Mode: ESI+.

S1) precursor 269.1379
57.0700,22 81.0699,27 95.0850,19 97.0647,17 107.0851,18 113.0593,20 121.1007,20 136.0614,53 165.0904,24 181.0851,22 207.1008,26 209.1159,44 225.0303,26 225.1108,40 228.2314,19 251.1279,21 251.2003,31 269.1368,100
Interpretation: Losses from the precursor: H2O to 251.1279, C2H4O2 to 209.1159, C6H10O5 to 107.0851. Low-mass fragments fit 121.1007 C9H13+, 113.0593 C6H9O2+, 107.0851 C8H11+, 97.0647 C6H9O+, 95.0850 C7H11+, 81.0699 C6H9+, 57.0700 C4H9+. tR 6.3 min.

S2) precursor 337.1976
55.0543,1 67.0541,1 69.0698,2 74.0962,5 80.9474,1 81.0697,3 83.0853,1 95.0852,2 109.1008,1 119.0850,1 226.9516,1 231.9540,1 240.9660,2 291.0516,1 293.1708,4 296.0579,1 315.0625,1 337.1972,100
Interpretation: [M+H]+ of C15H24N6O3, probably C1CN(c2nc(N3CCOCC3)nc(N3CCOCC3)n2)CCO1. A better scan would help confirm this. tR 6.2 min.
Structure candidates for C15H24N6O3 [M+H]+, most likely first: C1CN(c2nc(N3CCOCC3)nc(N3CCOCC3)n2)CCO1: 71%; something else: 29%
Peak formulas, by exact mass: 337.1972 precursor; 293.1708 C13H21N6O2+; 119.0850 C9H11+; 109.1008 C8H13+; 95.0852 C7H11+; 83.0853 C6H11+; 81.0697 C6H9+; 74.0962 C4H12N+; 69.0698 C5H9+; 67.0541 C5H7+; 55.0543 C4H7+

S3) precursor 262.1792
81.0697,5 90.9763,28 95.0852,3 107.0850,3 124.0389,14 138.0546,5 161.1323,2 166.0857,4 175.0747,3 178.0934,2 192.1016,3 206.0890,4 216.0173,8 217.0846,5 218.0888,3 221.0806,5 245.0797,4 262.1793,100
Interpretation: Composition C16H24NO2+; not identified further. A better scan would help confirm this. tR 6.3 min.

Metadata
MS platform: Q Exactive
Run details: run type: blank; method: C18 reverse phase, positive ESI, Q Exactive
Study: Chemical and Genetic Fungal Diversity
